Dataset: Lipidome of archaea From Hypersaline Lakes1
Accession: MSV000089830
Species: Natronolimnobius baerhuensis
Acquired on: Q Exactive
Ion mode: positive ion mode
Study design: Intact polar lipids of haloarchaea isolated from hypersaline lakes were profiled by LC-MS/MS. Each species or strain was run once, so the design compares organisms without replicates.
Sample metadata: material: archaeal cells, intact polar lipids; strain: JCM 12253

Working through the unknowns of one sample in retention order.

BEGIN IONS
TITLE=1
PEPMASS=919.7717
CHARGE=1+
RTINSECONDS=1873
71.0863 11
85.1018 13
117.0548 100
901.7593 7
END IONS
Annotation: Low-mass fragments fit 117.0548 C5H9O3+, 85.1018 C6H13+, 71.0863 C5H11+.

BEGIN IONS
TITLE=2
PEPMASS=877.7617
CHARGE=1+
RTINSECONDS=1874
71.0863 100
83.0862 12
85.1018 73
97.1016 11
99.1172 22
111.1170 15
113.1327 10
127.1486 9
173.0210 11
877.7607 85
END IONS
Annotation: Low-mass fragments fit 127.1486 C9H19+, 113.1327 C8H17+, 111.1170 C8H15+, 99.1172 C7H15+, 97.1016 C7H13+, 85.1018 C6H13+, 83.0862 C6H11+, 71.0863 C5H11+.

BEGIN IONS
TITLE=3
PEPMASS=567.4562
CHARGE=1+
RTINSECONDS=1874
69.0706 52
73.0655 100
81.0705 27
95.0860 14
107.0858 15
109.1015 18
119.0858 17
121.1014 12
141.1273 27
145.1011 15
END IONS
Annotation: Fragment formulas: 141.1273 C9H17O+, 81.0705 C6H9+, 73.0655 C4H9O+, 69.0706 C5H9+. Best ion formula, uncertain: C41H59O+. Confidence 0.57.
Ranked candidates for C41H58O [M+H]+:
- COC(C)(C)CCCC(C)=CC=CC(C)=CC=CC(C)=CC=CC=C(C)C=CC=C(C)C=CC=C(C)C=CC=C(C)C, p=17%
- not listed, p=83%

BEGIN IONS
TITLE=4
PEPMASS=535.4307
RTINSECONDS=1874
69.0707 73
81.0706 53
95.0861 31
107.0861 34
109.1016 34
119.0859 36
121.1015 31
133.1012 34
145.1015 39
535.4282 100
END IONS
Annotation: Tentative formulas, best first: C40H55+ 0.76. Low-mass fragments fit 145.1015 C11H13+, 133.1012 C10H13+, 121.1015 C9H13+, 119.0859 C9H11+, 109.1016 C8H13+, 107.0861 C8H11+, 81.0706 C6H9+, 69.0707 C5H9+.

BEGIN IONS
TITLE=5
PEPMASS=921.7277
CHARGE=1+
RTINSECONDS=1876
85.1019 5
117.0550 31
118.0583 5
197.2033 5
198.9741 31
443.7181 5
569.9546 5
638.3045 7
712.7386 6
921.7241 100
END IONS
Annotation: Low-mass fragments fit 117.0550 C5H9O3+, 85.1019 C6H13+.

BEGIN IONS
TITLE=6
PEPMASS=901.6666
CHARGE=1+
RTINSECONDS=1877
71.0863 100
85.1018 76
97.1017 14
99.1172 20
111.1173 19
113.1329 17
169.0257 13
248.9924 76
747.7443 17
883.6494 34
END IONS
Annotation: Tentatively PGP-Me, COP(=O)(O)OCC(O)COP(=O)(O)OCC(COCCC(C)CCCC(C)CCCC(C)CCCC(C)C)OCCC(C)CCCC(C)CCCC(C)CCCC(C)C or a related isomer (C47H98O11P2, [M+H]+). Confidence 0.53.
Ranked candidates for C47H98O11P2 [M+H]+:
- PGP-Me, COP(=O)(O)OCC(O)COP(=O)(O)OCC(COCCC(C)CCCC(C)CCCC(C)CCCC(C)C)OCCC(C)CCCC(C)CCCC(C)CCCC(C)C, p=53%
- not listed, p=47%

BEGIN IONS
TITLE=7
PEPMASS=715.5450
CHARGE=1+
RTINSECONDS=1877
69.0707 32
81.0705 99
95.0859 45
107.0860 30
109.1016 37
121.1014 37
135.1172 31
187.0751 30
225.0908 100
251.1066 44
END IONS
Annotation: Best ion formula, uncertain: C51H71O2+. Confidence 0.63.

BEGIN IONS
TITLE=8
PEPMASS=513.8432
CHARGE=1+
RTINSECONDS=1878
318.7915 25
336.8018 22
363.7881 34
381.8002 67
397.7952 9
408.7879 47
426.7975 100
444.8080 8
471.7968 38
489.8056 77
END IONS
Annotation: Reads as inorganic or metal-containing ion. Confidence 0.80.

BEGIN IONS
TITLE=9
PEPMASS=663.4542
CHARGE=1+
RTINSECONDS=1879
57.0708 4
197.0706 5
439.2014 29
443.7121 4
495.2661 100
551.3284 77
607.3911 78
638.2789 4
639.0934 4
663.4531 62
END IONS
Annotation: [M+H]+ of C42H63O4P, probably Tris(2,4-di-tert-butylphenyl)phosphate, CC(C)(C)c1ccc(OP(=O)(Oc2ccc(C(C)(C)C)cc2C(C)(C)C)Oc2ccc(C(C)(C)C)cc2C(C)(C)C)c(C(C)(C)C)c1.

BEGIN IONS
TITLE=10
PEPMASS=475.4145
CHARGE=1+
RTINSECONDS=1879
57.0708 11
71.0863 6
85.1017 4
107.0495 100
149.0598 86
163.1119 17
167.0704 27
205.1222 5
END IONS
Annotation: Peaks explained: 167.0704 C9H11O3+, 163.1119 C11H15O+, 149.0598 C9H9O2+, 107.0495 C7H7O+. Likely octadecyl 3-(3-tert-butyl-4-hydroxyphenyl)propanoate, CCCCCCCCCCCCCCCCCCOC(=O)CCc1ccc(O)c(C(C)(C)C)c1 or a close isomer (C31H54O3, [M+H]+). Class: Fatty Acyls. Confidence 0.71.
Ranked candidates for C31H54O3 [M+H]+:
- octadecyl 3-(3-tert-butyl-4-hydroxyphenyl)propanoate, CCCCCCCCCCCCCCCCCCOC(=O)CCc1ccc(O)c(C(C)(C)C)c1, p=71%
- tetradecyl 3-(3,5-ditert-butyl-4-hydroxyphenyl)propanoate, CCCCCCCCCCCCCCOC(=O)CCc1cc(C(C)(C)C)c(O)c(C(C)(C)C)c1, p=4%
- not listed, p=25%

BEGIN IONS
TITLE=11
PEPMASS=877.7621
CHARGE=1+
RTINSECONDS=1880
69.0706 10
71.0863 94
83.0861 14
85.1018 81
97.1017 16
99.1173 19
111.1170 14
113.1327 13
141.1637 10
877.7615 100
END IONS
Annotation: Low-mass fragments fit 113.1327 C8H17+, 111.1170 C8H15+, 99.1173 C7H15+, 97.1017 C7H13+, 85.1018 C6H13+, 83.0861 C6H11+, 71.0863 C5H11+, 69.0706 C5H9+.

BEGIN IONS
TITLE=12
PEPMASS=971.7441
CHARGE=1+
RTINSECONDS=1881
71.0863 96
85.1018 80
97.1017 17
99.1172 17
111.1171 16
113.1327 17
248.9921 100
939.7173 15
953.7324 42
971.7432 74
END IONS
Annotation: Low-mass fragments fit 113.1327 C8H17+, 111.1171 C8H15+, 99.1172 C7H15+, 97.1017 C7H13+, 85.1018 C6H13+, 71.0863 C5H11+.

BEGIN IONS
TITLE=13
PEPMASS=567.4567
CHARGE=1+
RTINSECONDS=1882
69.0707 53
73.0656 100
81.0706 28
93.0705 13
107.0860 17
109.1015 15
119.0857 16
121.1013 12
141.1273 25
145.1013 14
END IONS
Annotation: Best ion formula, uncertain: C41H59O+. Confidence 0.57.
Ranked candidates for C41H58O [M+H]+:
- COC(C)(C)CCCC(C)=CC=CC(C)=CC=CC(C)=CC=CC=C(C)C=CC=C(C)C=CC=C(C)C=CC=C(C)C, p=17%
- not listed, p=83%

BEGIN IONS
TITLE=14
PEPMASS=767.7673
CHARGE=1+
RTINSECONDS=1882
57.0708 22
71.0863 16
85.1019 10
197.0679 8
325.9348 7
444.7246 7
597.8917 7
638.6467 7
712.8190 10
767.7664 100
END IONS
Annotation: Low-mass fragments fit 85.1019 C6H13+, 71.0863 C5H11+.

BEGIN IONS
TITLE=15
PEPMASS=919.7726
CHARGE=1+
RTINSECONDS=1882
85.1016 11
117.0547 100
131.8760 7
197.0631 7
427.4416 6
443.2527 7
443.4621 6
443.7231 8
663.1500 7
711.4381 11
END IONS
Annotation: Low-mass fragments fit 117.0547 C5H9O3+, 85.1016 C6H13+.

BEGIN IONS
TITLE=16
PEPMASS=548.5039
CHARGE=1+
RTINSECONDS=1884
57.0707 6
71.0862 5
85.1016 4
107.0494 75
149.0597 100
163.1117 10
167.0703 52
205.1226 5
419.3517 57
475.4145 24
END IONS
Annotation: Likely Irganox 1076, CCCCCCCCCCCCCCCCCCOC(=O)CCc1cc(C(C)(C)C)c(O)c(C(C)(C)C)c1 or a close isomer (C35H62O3, [M+NH4]+). Class: Fatty Acyls. Confidence 0.81.
Ranked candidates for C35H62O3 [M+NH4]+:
- Irganox 1076, CCCCCCCCCCCCCCCCCCOC(=O)CCc1cc(C(C)(C)C)c(O)c(C(C)(C)C)c1, p=81%
- not listed, p=19%

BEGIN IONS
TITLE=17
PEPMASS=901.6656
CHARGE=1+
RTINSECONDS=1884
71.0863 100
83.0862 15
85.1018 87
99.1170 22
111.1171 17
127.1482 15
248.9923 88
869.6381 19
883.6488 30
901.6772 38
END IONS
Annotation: Peaks explained: 85.1018 C6H13+, 71.0863 C5H11+. Tentatively PGP-Me, COP(=O)(O)OCC(O)COP(=O)(O)OCC(COCCC(C)CCCC(C)CCCC(C)CCCC(C)C)OCCC(C)CCCC(C)CCCC(C)CCCC(C)C or a related isomer (C47H98O11P2, [M+H]+). Confidence 0.53.
Ranked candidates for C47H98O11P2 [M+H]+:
- PGP-Me, COP(=O)(O)OCC(O)COP(=O)(O)OCC(COCCC(C)CCCC(C)CCCC(C)CCCC(C)C)OCCC(C)CCCC(C)CCCC(C)CCCC(C)C, p=53%
- not listed, p=47%

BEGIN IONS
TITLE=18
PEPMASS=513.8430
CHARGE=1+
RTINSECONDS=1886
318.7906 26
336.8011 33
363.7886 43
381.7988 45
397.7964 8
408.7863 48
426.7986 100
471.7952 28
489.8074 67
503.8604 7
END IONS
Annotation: Reads as inorganic or metal-containing ion. Confidence 0.80.

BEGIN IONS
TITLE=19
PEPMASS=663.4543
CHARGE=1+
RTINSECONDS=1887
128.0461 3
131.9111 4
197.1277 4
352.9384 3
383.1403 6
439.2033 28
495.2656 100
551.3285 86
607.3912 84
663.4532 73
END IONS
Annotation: [M+H]+ of C42H63O4P, probably Tris(2,4-di-tert-butylphenyl)phosphate, CC(C)(C)c1ccc(OP(=O)(Oc2ccc(C(C)(C)C)cc2C(C)(C)C)Oc2ccc(C(C)(C)C)cc2C(C)(C)C)c(C(C)(C)C)c1.

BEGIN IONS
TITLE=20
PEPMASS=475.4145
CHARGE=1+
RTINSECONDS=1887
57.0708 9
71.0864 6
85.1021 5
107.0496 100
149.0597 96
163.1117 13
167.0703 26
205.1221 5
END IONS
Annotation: Fragments: 167.0703 C9H11O3+, 149.0597 C9H9O2+, 107.0496 C7H7O+. Likely octadecyl 3-(3-tert-butyl-4-hydroxyphenyl)propanoate, CCCCCCCCCCCCCCCCCCOC(=O)CCc1ccc(O)c(C(C)(C)C)c1 or a close isomer (C31H54O3, [M+H]+). Class: Fatty Acyls. Confidence 0.71.
Ranked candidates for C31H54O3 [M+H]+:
- octadecyl 3-(3-tert-butyl-4-hydroxyphenyl)propanoate, CCCCCCCCCCCCCCCCCCOC(=O)CCc1ccc(O)c(C(C)(C)C)c1, p=71%
- tetradecyl 3-(3,5-ditert-butyl-4-hydroxyphenyl)propanoate, CCCCCCCCCCCCCCOC(=O)CCc1cc(C(C)(C)C)c(O)c(C(C)(C)C)c1, p=4%
- not listed, p=25%

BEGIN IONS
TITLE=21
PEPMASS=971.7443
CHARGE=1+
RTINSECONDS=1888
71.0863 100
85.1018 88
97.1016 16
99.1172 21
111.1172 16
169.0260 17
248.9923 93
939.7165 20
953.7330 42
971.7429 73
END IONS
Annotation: Low-mass fragments fit 111.1172 C8H15+, 99.1172 C7H15+, 97.1016 C7H13+, 85.1018 C6H13+, 71.0863 C5H11+.

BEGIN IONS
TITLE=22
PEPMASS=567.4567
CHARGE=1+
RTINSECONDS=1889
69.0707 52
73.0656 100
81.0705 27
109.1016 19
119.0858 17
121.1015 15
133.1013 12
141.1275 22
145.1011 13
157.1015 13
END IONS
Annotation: Best ion formula, uncertain: C41H59O+. Confidence 0.57.
Ranked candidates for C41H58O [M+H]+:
- COC(C)(C)CCCC(C)=CC=CC(C)=CC=CC(C)=CC=CC=C(C)C=CC=C(C)C=CC=C(C)C=CC=C(C)C, p=17%
- not listed, p=83%

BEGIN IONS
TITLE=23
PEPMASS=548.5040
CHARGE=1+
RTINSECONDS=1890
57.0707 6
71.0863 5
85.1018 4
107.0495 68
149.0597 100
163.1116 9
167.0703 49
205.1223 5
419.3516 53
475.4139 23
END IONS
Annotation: Fragment formulas: 205.1223 C13H17O2+, 167.0703 C9H11O3+, 163.1116 C11H15O+, 149.0597 C9H9O2+, 107.0495 C7H7O+, 57.0707 C4H9+. Likely Irganox 1076, CCCCCCCCCCCCCCCCCCOC(=O)CCc1cc(C(C)(C)C)c(O)c(C(C)(C)C)c1 or a close isomer (C35H62O3, [M+NH4]+). Class: Fatty Acyls. Confidence 0.73.
Ranked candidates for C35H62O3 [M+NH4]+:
- Irganox 1076, CCCCCCCCCCCCCCCCCCOC(=O)CCc1cc(C(C)(C)C)c(O)c(C(C)(C)C)c1, p=73%
- octadecyl 3-(2,3-ditert-butyl-4-hydroxyphenyl)propanoate, CCCCCCCCCCCCCCCCCCOC(=O)CCc1ccc(O)c(C(C)(C)C)c1C(C)(C)C, p=5%
- not listed, p=22%

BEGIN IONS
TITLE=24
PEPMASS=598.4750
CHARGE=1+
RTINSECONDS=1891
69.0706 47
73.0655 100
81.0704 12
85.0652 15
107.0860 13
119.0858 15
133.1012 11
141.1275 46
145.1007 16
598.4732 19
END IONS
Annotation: Low-mass fragments fit 141.1275 C9H17O+, 133.1012 C10H13+, 119.0858 C9H11+, 107.0860 C8H11+, 85.0652 C5H9O+, 81.0704 C6H9+, 73.0655 C4H9O+, 69.0706 C5H9+.

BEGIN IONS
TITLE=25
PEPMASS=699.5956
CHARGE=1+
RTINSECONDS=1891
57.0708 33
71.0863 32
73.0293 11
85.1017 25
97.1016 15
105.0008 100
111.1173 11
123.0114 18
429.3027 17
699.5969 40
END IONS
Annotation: Main product ions: 123.0114 C3H7O3S+, 105.0008 C3H5O2S+, 97.1016 C7H13+, 85.1017 C6H13+, 71.0863 C5H11+, 57.0708 C4H9+. Likely formula C42H82O5S ([M+H]+, ion C42H83O5S+). Class: Carboxylic acids and derivatives. Confidence 0.86.
Ranked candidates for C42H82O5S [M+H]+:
- octadecyl 3-(3-octadecoxy-3-oxopropyl)sulfinylpropanoate, CCCCCCCCCCCCCCCCCCOC(=O)CCS(=O)CCC(=O)OCCCCCCCCCCCCCCCCCC, p=30%
- CC(C)CCCCCCCCCCCCCCCOC(=O)CC[S+]([O-])CCC(=O)OCCCCCCCCCCCCCCCC(C)C (in silico), p=3%
- not listed, p=67%

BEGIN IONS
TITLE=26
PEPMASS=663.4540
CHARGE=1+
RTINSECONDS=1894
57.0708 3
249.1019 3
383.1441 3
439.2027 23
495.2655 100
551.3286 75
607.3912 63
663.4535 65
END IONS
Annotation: [M+H]+ of C42H63O4P, probably Tris(2,4-di-tert-butylphenyl)phosphate, CC(C)(C)c1ccc(OP(=O)(Oc2ccc(C(C)(C)C)cc2C(C)(C)C)Oc2ccc(C(C)(C)C)cc2C(C)(C)C)c(C(C)(C)C)c1.

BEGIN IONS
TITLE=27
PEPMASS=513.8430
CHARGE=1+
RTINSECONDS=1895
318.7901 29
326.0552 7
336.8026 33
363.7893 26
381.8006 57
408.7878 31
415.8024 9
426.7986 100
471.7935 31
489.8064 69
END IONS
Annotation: Reads as inorganic or metal-containing ion. Confidence 0.80.

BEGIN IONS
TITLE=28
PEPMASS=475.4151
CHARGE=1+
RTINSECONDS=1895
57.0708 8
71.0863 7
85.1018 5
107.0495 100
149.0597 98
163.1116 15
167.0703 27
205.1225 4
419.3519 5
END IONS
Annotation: Likely octadecyl 3-(3-tert-butyl-4-hydroxyphenyl)propanoate, CCCCCCCCCCCCCCCCCCOC(=O)CCc1ccc(O)c(C(C)(C)C)c1 or a close isomer (C31H54O3, [M+H]+). Class: Fatty Acyls. Confidence 0.71.
Ranked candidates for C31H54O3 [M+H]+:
- octadecyl 3-(3-tert-butyl-4-hydroxyphenyl)propanoate, CCCCCCCCCCCCCCCCCCOC(=O)CCc1ccc(O)c(C(C)(C)C)c1, p=71%
- tetradecyl 3-(3,5-ditert-butyl-4-hydroxyphenyl)propanoate, CCCCCCCCCCCCCCOC(=O)CCc1cc(C(C)(C)C)c(O)c(C(C)(C)C)c1, p=4%
- not listed, p=25%

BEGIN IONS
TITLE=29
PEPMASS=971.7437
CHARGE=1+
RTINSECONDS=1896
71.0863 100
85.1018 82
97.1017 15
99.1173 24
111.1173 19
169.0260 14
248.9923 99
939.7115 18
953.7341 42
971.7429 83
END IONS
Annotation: Low-mass fragments fit 111.1173 C8H15+, 99.1173 C7H15+, 97.1017 C7H13+, 85.1018 C6H13+, 71.0863 C5H11+.

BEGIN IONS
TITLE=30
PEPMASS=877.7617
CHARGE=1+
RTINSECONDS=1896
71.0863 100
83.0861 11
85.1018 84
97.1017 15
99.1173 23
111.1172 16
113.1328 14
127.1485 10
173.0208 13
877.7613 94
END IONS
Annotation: Low-mass fragments fit 127.1485 C9H19+, 113.1328 C8H17+, 111.1172 C8H15+, 99.1173 C7H15+, 97.1017 C7H13+, 85.1018 C6H13+, 83.0861 C6H11+, 71.0863 C5H11+.

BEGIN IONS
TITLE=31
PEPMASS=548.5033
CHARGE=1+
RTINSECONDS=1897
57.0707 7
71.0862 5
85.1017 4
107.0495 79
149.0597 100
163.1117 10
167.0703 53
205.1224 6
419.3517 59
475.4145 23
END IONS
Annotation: Main product ions: 205.1224 C13H17O2+, 167.0703 C9H11O3+, 163.1117 C11H15O+, 149.0597 C9H9O2+, 107.0495 C7H7O+, 57.0707 C4H9+. Likely Irganox 1076, CCCCCCCCCCCCCCCCCCOC(=O)CCc1cc(C(C)(C)C)c(O)c(C(C)(C)C)c1 or a close isomer (C35H62O3, [M+NH4]+). Confidence 0.73.
Ranked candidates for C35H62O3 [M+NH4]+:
- Irganox 1076, CCCCCCCCCCCCCCCCCCOC(=O)CCc1cc(C(C)(C)C)c(O)c(C(C)(C)C)c1, p=73%
- octadecyl 3-(2,3-ditert-butyl-4-hydroxyphenyl)propanoate, CCCCCCCCCCCCCCCCCCOC(=O)CCc1ccc(O)c(C(C)(C)C)c1C(C)(C)C, p=5%
- not listed, p=22%

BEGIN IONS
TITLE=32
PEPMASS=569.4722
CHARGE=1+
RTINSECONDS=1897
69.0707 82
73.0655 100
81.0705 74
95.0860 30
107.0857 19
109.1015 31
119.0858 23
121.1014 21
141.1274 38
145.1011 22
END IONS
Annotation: Likely formula C41H60O ([M+H]+, ion C41H61O+). Confidence 0.82.

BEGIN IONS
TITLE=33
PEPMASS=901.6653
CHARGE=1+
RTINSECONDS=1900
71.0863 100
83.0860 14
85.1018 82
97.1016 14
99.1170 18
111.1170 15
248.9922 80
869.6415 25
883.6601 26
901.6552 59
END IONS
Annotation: Peaks explained: 883.6601 C47H97O10P2+, 869.6415 C46H95O10P2+, 111.1170 C8H15+, 99.1170 C7H15+, 85.1018 C6H13+, 71.0863 C5H11+. Tentatively PGP-Me, COP(=O)(O)OCC(O)COP(=O)(O)OCC(COCCC(C)CCCC(C)CCCC(C)CCCC(C)C)OCCC(C)CCCC(C)CCCC(C)CCCC(C)C or a related isomer (C47H98O11P2, [M+H]+). Confidence 0.53.
Ranked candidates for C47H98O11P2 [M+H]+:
- PGP-Me, COP(=O)(O)OCC(O)COP(=O)(O)OCC(COCCC(C)CCCC(C)CCCC(C)CCCC(C)C)OCCC(C)CCCC(C)CCCC(C)CCCC(C)C, p=53%
- not listed, p=47%

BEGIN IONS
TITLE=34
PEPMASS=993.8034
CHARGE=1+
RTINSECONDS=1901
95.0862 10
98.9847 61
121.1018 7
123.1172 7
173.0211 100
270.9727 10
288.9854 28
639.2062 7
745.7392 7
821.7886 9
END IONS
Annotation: Low-mass fragments fit 123.1172 C9H15+, 121.1018 C9H13+, 95.0862 C7H11+.
